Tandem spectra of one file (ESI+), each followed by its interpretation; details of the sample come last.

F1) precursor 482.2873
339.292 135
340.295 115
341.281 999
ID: Tentative composition C22H45NO8P+. A better scan would help confirm this. RT = 1.7 min

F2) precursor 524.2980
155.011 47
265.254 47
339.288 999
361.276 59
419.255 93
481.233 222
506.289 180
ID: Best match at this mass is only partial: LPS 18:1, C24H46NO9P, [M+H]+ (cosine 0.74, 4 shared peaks). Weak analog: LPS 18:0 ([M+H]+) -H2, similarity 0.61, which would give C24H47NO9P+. Ranked ion formulas (unconfirmed): C24H47NO9P+ 0.89. The first would be C24H46NO9P as [M+H]+. Assuming C24H47NO9P+: fragment formulas: 506.289 C24H45NO8P+, 419.255 C21H40O6P+, 361.276 C23H37O3+, 339.288 C21H39O3+, 265.254 C18H33O+, 155.011 C3H8O5P+. Mass differences fit H2O to 506.289. RT = 1.4 min

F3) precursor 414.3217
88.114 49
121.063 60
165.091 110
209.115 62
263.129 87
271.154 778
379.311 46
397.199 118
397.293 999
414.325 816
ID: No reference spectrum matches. Ranked ion formulas (unconfirmed): C23H44NO5+ 0.91. Assuming C23H44NO5+: main product ions: 397.293 C23H41O5+, 271.154 C14H23O5+, 165.091 C10H13O2+. Mass differences fit NH3 to 397.293. RT = 1.6 min

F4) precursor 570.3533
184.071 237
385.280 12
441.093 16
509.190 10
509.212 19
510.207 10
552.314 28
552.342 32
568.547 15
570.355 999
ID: The ion is C30H53NO7P+. A better scan would help confirm this. RT = 1.5 min

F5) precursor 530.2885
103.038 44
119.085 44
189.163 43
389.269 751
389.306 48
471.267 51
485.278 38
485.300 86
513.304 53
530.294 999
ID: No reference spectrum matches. Formula: undetermined. Mass differences fit C2H8NO4P to 389.269. By mass alone: 119.085 C9H11+, 103.038 C4H7O3+. RT = 1.5 min

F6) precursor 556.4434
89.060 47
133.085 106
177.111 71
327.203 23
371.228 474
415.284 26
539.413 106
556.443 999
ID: Likely Octaethylene glycol monododecyl ether, CCCCCCCCCCCCOCCOCCOCCOCCOCCOCCOCCOCCO or a close isomer (C28H58O9, [M+NH4]+). Likely class: Organooxygen compounds. RT = 1.6 min.
Chance of each structure for C28H58O9 [M+NH4]+: 71% Octaethylene glycol monododecyl ether, CCCCCCCCCCCCOCCOCCOCCOCCOCCOCCOCCOCCO; 29% none of these
Peaks: 89.060 C4H9O2+; 133.085 C6H13O3+; 177.111 C8H17O4+; 327.203 C14H31O8+; 371.228 C16H35O9+ (C12H27N lost); 539.413 C28H59O9+ (NH3 lost); 556.443 C28H62NO9+ precursor

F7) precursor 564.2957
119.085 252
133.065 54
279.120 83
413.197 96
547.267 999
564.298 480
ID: Tentative composition C33H42NO7+. RT = 1.5 min.
Peaks: 119.085 C9H11+; 133.065 C9H9O+; 413.197 C24H29O6+ (C9H13NO lost); 547.267 C33H39O7+ (NH3 lost); 564.298 C33H42NO7+ precursor

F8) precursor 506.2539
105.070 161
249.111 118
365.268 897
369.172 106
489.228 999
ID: Tentative composition C30H36NO6+. RT = 1.4 min.
Peaks: 105.070 C8H9+; 249.111 C14H17O4+; 489.228 C30H33O6+ (NH3 lost)

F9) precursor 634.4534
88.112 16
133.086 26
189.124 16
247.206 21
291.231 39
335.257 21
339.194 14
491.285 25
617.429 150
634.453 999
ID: Tentatively Nonoxynol-9, CCCCCCCCCc1ccc(OCCOCCOCCOCCOCCOCCOCCOCCOCCO)cc1 (C33H60O10, [M+NH4]+). Likely class: Phenol ethers. RT = 1.5 min.
Chance of each structure for C33H60O10 [M+NH4]+: 54% Nonoxynol-9, CCCCCCCCCc1ccc(OCCOCCOCCOCCOCCOCCOCCOCCOCCO)cc1; 7% CCC(C)CCC(CC)c1ccc(OCCOCCOCCOCCOCCOCCOCCOCCOCCO)cc1; 6% CCC(C)CC(C)(CC)c1ccc(OCCOCCOCCOCCOCCOCCOCCOCCOCCO)cc1; 4% CCCCCCC(C)(C)c1ccc(OCCOCCOCCOCCOCCOCCOCCOCCOCCO)cc1; 29% none of these
Peaks: 133.086 C6H13O3+; 247.206 C17H27O+; 291.231 C19H31O2+; 335.257 C21H35O3+; 339.194 C22H27O3+; 491.285 C24H43O10+ (C9H21N lost); 617.429 C33H61O10+ (NH3 lost); 634.453 C33H64NO10+ precursor

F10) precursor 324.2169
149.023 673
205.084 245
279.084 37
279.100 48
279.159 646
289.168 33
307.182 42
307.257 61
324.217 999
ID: The ion is C18H30NO4+. A better scan would help confirm this. RT = 1.5 min.
Peaks: 149.023 C8H5O3+ (C10H25NO lost); 279.159 C16H23O4+ (C2H7N lost); 324.217 C18H30NO4+ precursor

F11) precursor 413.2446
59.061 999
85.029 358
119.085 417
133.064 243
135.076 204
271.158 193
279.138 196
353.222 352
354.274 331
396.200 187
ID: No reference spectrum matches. Formula: undetermined. Mass differences fit C2H4O2 to 353.222. By mass alone: 119.085 C9H11+, 85.029 C4H5O2+. RT = 1.5 min

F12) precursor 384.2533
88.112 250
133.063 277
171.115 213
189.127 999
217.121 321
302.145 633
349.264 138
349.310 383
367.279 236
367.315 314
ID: Tentative composition C24H34NO3+. A better scan would help confirm this. RT = 1.6 min

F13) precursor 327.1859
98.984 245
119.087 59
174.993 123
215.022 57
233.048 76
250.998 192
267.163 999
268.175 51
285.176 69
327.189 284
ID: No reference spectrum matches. Formula: undetermined. Mass differences fit C2H4O2 to 267.163. By mass alone: 119.087 C9H11+. RT = 1.5 min

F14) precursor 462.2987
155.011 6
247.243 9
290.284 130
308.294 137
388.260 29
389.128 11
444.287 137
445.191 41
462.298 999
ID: Tentative composition C23H45NO6P+. This spectrum alone may not be enough to confirm it. RT = 1.7 min.
Peaks: 155.011 C3H8O5P+; 247.243 C18H31+; 290.284 C20H36N+ (C3H9O6P lost); 308.294 C20H38NO+ (C3H7O5P lost); 388.260 C20H39NO4P+ (C3H6O2 lost); 444.287 C23H43NO5P+ (H2O lost); 462.298 C23H45NO6P+ precursor

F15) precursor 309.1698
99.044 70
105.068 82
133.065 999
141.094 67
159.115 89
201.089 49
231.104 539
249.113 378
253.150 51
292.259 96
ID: Tentative composition C17H25O5+. A better scan would help confirm this. RT = 1.3 min.
Peaks: 99.044 C5H7O2+; 133.065 C9H9O+ (C8H16O4 lost); 249.113 C14H17O4+ (C3H8O lost)

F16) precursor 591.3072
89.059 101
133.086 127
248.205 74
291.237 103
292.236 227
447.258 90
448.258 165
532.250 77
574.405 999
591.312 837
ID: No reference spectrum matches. Formula: undetermined. By mass alone: 133.086 C6H13O3+, 89.059 C4H9O2+. RT = 1.4 min

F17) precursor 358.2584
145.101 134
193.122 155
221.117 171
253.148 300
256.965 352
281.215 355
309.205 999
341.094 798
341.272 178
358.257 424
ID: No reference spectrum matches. Formula: undetermined. By mass alone: 145.101 C11H13+. RT = 1.4 min

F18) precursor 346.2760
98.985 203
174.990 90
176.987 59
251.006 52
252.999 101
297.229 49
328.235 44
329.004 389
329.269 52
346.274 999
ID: Tentative composition C22H36NO2+. A better scan would help confirm this. RT = 1.6 min

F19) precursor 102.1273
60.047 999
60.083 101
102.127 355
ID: Tentative composition C6H16N+. RT = 1.4 min

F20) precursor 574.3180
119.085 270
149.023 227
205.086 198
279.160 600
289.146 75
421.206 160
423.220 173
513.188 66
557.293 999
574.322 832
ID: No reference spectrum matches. Formula: undetermined. Mass differences fit NH3 to 557.293. By mass alone: 119.085 C9H11+. RT = 1.8 min

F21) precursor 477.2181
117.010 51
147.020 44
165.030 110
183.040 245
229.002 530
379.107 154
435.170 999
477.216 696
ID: Tentative composition C22H39O7P2+. Likely class: Benzene and substituted derivatives. RT = 1.8 min.
Peaks: 147.020 C5H8O3P+; 229.002 C5H11O6P2+; 379.107 C15H25O7P2+ (C7H14 lost); 435.170 C19H33O7P2+ (C3H6 lost); 477.216 C22H39O7P2+ precursor

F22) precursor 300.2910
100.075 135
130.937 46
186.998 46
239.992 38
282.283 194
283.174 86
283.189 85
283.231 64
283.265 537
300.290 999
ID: C18H38NO2+; most likely C18H37NO2 as [M+H]+. No structure assigned. RT = 1.6 min.
Chance of each structure for C18H37NO2 [M+H]+: 7% Palmitoylethanolamide, CCCCCCCCCCCCCCCC(=O)NCCO; 93% none of these
Peaks: 100.075 C5H10NO+; 283.265 C18H35O2+ (NH3 lost); 300.290 C18H38NO2+ precursor

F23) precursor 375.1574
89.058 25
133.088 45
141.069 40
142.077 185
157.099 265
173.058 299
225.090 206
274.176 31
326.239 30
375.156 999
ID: C22H24NaO4+; most likely C22H24O4 as [M+Na]+. No structure assigned. RT = 1.5 min.
Peaks: 141.069 C11H9+; 142.077 C11H10+•; 173.058 C9H10NaO2+; 375.156 C22H24NaO4+ precursor

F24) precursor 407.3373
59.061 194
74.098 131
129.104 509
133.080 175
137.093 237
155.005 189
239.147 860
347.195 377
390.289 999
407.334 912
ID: Tentative composition C22H47O6+. A better scan would help confirm this. RT = 1.7 min

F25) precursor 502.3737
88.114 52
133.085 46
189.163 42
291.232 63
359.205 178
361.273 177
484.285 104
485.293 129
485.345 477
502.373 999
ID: Tentatively CCCCCCCCCc1ccc(OCCOCCOCCOCCOCCOCCO)cc1 or a related isomer (C27H48O7, [M+NH4]+). RT = 1.5 min.
Chance of each structure for C27H48O7 [M+NH4]+: 37% CCCCCCCCCc1ccc(OCCOCCOCCOCCOCCOCCO)cc1; 5% CCCCCCC(C)(C)c1ccc(OCCOCCOCCOCCOCCOCCO)cc1; 4% CCC(C)CCC(CC)c1ccc(OCCOCCOCCOCCOCCOCCO)cc1; 3% CCCCCC(C)(CC)c1ccc(OCCOCCOCCOCCOCCOCCO)cc1; 51% none of these
Peaks: 189.163 C14H21+; 359.205 C18H31O7+ (C9H21N lost); 485.345 C27H49O7+ (NH3 lost); 502.373 C27H52NO7+ precursor

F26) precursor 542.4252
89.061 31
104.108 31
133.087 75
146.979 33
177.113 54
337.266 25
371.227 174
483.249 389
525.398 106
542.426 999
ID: The ion is C27H60NO9+. RT = 1.4 min

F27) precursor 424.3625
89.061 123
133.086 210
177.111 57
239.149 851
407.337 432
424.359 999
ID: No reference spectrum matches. Formula: undetermined. Mass differences fit NH3 to 407.337. By mass alone: 89.061 C4H9O2+. RT = 1.7 min

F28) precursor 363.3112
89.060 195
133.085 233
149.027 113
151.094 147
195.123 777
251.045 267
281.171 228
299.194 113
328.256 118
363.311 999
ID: Tentatively 3,6,9,12-Tetraoxatetracosan-1-ol, CCCCCCCCCCCCOCCOCCOCCOCCO or a related isomer (C20H42O5, [M+H]+). A better scan would help confirm this. RT = 1.8 min.
Chance of each structure for C20H42O5 [M+H]+: 40% 3,6,9,12-Tetraoxatetracosan-1-ol, CCCCCCCCCCCCOCCOCCOCCOCCO; 4% 2-[2-[2-[2-(4-methylundecoxy)ethoxy]ethoxy]ethoxy]ethanol, CCCCCCCC(C)CCCOCCOCCOCCOCCO; 4% 2-[2-[2-[2-(3-methylundecoxy)ethoxy]ethoxy]ethoxy]ethanol, CCCCCCCCC(C)CCOCCOCCOCCOCCO; 4% 2-[2-[2-[2-(2-methylundecoxy)ethoxy]ethoxy]ethoxy]ethanol, CCCCCCCCCC(C)COCCOCCOCCOCCO; 4% 2-[2-[2-(2-dodecan-2-yloxyethoxy)ethoxy]ethoxy]ethanol, CCCCCCCCCCC(C)OCCOCCOCCOCCO; 44% none of these
Peaks: 195.123 C8H19O5+ (C12H24 lost); 363.311 C20H43O5+ precursor

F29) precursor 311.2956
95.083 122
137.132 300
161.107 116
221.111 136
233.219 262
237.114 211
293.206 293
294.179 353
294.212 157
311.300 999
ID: Tentative composition C20H39O2+. RT = 1.8 min

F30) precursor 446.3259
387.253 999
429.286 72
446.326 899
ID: Probably CAR 18:2, C25H45NO4, as [M+Na]+. RT = 1.4 min.
Peaks: 387.253 C22H36NaO4+ (C3H9N lost); 446.326 C25H45NNaO4+ precursor

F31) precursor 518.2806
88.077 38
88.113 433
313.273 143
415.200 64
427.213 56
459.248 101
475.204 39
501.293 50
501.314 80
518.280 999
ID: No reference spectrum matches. Formula: undetermined. By mass alone: 88.113 C5H14N+. RT = 1.4 min

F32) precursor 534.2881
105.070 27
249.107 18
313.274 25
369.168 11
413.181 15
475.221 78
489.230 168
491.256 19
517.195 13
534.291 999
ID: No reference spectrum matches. Formula: undetermined. Mass differences fit C2H7N to 489.230. By mass alone: 105.070 C8H9+. RT = 1.5 min

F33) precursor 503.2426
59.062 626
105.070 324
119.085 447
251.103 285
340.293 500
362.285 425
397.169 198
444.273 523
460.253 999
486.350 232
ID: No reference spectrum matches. Formula: undetermined. By mass alone: 119.085 C9H11+, 105.070 C8H9+. RT = 1.7 min

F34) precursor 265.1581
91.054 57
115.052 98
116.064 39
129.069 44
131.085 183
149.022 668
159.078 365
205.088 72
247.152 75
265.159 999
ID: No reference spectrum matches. Formula: undetermined. By mass alone: 131.085 C10H11+, 91.054 C7H7+. RT = 1.4 min

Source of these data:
Sample origin: Mus musculus
Sample: strain: C57BL/6; material: sciatic nerve; treatment: high-fat diet; time: 16 weeks of age
Study: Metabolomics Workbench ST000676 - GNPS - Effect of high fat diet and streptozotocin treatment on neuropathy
